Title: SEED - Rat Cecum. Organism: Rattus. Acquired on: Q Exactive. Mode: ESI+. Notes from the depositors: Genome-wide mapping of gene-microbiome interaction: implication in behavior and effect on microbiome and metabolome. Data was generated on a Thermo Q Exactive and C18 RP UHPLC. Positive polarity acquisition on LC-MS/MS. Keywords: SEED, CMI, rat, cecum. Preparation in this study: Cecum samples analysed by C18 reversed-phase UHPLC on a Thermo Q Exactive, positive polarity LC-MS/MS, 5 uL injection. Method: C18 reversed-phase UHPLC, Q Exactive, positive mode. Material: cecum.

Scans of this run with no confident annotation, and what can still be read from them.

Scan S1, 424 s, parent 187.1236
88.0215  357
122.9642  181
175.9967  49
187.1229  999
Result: Ion formula probably C12H15N2+. This scan alone may not settle the call.

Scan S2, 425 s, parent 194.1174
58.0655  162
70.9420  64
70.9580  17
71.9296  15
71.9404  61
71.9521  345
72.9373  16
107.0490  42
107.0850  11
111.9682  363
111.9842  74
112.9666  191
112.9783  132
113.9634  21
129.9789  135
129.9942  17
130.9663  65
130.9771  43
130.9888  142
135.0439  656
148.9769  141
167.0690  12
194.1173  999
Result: Likely formula C11H16NO2 ([M]+, ion C11H16NO2+).

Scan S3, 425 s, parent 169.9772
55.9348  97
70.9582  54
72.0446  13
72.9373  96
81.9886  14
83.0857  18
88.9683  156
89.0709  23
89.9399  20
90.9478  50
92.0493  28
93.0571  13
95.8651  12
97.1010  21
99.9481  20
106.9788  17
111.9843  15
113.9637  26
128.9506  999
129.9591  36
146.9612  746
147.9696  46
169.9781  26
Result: Likely inorganic or metal-containing ion.
